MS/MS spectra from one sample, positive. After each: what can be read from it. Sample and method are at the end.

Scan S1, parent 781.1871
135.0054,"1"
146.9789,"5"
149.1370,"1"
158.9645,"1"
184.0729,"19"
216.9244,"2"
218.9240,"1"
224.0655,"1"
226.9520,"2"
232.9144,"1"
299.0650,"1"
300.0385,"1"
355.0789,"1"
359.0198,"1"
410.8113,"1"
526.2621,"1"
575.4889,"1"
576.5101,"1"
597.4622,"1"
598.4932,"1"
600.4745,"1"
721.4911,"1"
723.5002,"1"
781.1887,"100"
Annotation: Reads as siloxane background ion. A better scan would help confirm this. Observed at 540 s.

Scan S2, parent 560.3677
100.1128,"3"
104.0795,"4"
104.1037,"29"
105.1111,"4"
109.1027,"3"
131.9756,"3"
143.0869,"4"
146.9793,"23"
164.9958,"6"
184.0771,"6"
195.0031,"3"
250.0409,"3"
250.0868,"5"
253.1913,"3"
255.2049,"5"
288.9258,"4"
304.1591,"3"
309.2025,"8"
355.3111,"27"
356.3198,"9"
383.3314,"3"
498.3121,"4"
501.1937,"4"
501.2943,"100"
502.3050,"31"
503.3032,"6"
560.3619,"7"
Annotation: A weak lead: LPC 19:0, C27H56NO7P, [M+Na]+. A better scan would help confirm this. Observed at 404 s.
Peak formulas, by exact mass: 184.0771 C12H10NO+; 309.2025 C16H30NaO4+; 501.2943 C24H47NaO7P+; 560.3619 C27H56NNaO7P+ precursor

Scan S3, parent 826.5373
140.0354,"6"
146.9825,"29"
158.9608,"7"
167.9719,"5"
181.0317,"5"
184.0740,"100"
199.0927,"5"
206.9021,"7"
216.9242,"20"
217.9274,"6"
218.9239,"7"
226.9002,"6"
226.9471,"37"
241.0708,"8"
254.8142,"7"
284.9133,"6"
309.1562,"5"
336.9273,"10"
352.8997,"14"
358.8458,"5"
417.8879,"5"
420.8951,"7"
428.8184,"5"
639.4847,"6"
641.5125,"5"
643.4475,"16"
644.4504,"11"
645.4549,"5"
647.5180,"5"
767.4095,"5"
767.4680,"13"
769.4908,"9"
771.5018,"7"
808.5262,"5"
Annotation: Probably PC 40:9;O, C48H78NO9P, as [M+H-H2O]+. Observed at 527 s.
Peak formulas, by exact mass: 140.0354 C6H6NO3+; 146.9825 C4H4O4P+; 767.4680 C45H68O8P+; 771.5018 C45H72O8P+; 808.5262 C48H75NO7P+

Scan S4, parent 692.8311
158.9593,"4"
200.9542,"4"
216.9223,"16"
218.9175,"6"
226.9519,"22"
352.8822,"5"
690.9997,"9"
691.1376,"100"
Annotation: Reads as inorganic or metal-containing ion. A better scan would help confirm this. Observed at 551 s.

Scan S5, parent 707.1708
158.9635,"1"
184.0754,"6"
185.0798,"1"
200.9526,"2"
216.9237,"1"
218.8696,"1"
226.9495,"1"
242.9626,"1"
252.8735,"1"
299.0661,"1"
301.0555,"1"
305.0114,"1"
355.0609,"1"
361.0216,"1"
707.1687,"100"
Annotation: Reads as siloxane background ion. A better scan would help confirm this. Observed at 518 s.

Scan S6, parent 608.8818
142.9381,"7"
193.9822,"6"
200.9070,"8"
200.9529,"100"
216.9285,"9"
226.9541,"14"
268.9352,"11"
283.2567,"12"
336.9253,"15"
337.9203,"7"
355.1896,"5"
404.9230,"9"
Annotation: Reads as inorganic or metal-containing ion. Observed at 510 s.

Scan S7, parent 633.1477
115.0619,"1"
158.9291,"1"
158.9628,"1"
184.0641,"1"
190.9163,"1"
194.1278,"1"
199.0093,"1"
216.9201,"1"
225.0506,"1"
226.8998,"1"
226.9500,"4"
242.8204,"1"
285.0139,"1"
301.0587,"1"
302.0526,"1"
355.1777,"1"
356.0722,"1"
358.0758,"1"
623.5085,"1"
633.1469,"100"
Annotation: Reads as siloxane background ion. A better scan would help confirm this. Observed at 493 s.

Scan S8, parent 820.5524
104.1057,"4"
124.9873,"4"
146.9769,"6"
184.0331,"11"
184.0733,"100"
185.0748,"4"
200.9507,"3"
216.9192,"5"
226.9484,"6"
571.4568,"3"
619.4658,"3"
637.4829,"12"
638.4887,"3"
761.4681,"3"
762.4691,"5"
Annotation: Ion formula C44H80NNaO9P+; adduct and structure open. A better scan would help confirm this. Observed at 505 s.
Peak formulas, by exact mass: 104.1057 C5H14NO+; 762.4691 C40H70NNaO9P+

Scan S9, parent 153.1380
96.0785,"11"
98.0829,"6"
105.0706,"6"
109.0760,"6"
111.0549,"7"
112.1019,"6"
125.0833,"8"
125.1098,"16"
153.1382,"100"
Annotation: Ion formula C9H17N2+; adduct and structure open. A better scan would help confirm this. Observed at 500 s.

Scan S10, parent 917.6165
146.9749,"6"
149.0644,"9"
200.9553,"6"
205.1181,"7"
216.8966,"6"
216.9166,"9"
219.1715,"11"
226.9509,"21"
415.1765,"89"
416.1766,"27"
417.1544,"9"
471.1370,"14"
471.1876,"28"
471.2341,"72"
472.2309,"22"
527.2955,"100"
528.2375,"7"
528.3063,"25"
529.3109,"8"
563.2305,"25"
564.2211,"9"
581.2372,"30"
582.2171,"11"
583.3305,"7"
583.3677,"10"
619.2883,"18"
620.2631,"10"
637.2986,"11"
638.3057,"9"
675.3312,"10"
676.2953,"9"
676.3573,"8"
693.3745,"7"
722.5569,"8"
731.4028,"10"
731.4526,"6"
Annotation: [M+H]+ of C56H84O10; best candidate, uncertain: CC(C)(C)c1cc(CCC(=O)OCC(CO)(COC(=O)CCc2cc(C(C)(C)C)c(O)c(C(C)(C)C)c2)COC(=O)CCc2cc(C(C)(C)C)c(O)c(C(C)(C)C)c2)cc(C(C)(C)C)c1O. A better scan would help confirm this. Observed at 521 s.
Structure candidates for C56H84O10 [M+H]+, most likely first: CC(C)(C)c1cc(CCC(=O)OCC(CO)(COC(=O)CCc2cc(C(C)(C)C)c(O)c(C(C)(C)C)c2)COC(=O)CCc2cc(C(C)(C)C)c(O)c(C(C)(C)C)c2)cc(C(C)(C)C)c1O: 68%; not listed: 32%
Peak formulas, by exact mass: 415.1765 C23H27O7+; 417.1544 C22H25O8+; 527.2955 C31H43O7+; 563.2305 C32H35O9+; 581.2372 C32H37O10+; 583.3305 C34H47O8+; 583.3677 C35H51O7+; 619.2883 C36H43O9+; 637.2986 C36H45O10+; 731.4526 C45H63O8+

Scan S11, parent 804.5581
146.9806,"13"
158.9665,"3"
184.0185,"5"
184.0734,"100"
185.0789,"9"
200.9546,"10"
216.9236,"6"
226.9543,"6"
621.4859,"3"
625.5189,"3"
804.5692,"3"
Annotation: Likely formula C46H78NO8P ([M+H]+, ion C46H79NO8P+). Observed at 535 s.
Peak formulas, by exact mass: 184.0734 C5H15NO4P+

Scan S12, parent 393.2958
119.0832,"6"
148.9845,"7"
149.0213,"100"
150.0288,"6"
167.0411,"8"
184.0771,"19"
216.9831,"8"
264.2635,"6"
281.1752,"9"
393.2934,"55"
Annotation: Likely formula C22H42O4 ([M+Na]+, ion C22H42NaO4+). Observed at 494 s.
Structure candidates for C22H42O4 [M+Na]+, most likely first: Dioctyl adipate, CCCCCCCCOC(=O)CCCCC(=O)OCCCCCCCC: 22%; not listed: 78%

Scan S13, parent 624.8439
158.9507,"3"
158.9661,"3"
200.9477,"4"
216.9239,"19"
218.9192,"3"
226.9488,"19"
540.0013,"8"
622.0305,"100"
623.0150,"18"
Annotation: Reads as inorganic or metal-containing ion. A better scan would help confirm this. Observed at 551 s.

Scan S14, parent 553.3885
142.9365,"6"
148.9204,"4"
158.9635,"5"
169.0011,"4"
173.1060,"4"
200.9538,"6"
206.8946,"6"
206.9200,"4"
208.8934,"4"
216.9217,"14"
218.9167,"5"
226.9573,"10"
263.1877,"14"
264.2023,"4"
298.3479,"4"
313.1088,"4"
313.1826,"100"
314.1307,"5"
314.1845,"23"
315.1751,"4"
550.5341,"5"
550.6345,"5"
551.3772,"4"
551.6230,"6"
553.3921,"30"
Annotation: Ion formula probably C30H58NaO5S+. A better scan would help confirm this. Observed at 535 s.
Structure candidates for C30H58O5S [M+Na]+, most likely first: Didodecyl 3,3'-sulphinylbispropionate, CCCCCCCCCCCCOC(=O)CC[S+]([O-])CCC(=O)OCCCCCCCCCCCC: 24%; not listed: 76%
Peak formulas, by exact mass: 313.1088 C13H22NaO5S+; 553.3921 C30H58NaO5S+ precursor

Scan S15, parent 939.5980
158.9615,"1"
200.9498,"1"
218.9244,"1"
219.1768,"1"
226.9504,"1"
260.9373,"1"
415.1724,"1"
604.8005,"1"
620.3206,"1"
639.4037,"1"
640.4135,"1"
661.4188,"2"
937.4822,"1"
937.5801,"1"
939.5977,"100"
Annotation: Ion formula probably C51H88O13P+. A better scan would help confirm this. Observed at 521 s.

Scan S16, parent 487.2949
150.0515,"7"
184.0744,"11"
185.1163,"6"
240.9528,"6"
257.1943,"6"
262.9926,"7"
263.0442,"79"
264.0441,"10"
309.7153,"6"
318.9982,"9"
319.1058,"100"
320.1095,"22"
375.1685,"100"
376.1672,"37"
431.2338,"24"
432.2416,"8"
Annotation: [M+H]+ of C29H43O4P; best candidate, uncertain: CC(C)(C)c1cc2c(c(C(C)(C)C)c1)OP(=O)(O)Oc1c(cc(C(C)(C)C)cc1C(C)(C)C)C2. Likely class: Organic phosphoric acids and derivatives. Observed at 426 s.
Structure candidates for C29H43O4P [M+H]+, most likely first: CC(C)(C)c1cc2c(c(C(C)(C)C)c1)OP(=O)(O)Oc1c(cc(C(C)(C)C)cc1C(C)(C)C)C2: 52%; CC(C)(C)c1ccc2c(C(C)(C)C)c1Cc1c(C(C)(C)C)ccc(c1C(C)(C)C)OP(=O)(O)O2: 4%; COP1(=O)Oc2c(cc(C(C)(C)C)cc2C(C)(C)C)-c2cc(C(C)(C)C)cc(C(C)(C)C)c2O1: 4%; CC(C)(C)c1cc2c(c(C(C)(C)C)c1)Cc1c(cc(C(C)(C)C)cc1C(C)(C)C)OP(=O)(O)O2: 4%; not listed: 36%
Peak formulas, by exact mass: 263.0442 C13H12O4P+; 319.1058 C17H20O4P+; 375.1685 C21H28O4P+; 431.2338 C25H36O4P+

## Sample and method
Source given for the study: animalia
MS platform: maXis
Preparation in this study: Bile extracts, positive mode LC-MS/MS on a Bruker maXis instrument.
Method: positive mode LC-MS/MS, maXis
Material: bile
Project: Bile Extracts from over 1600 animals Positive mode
Tags: Bile Acids, Animals, Bile Salts
Accession: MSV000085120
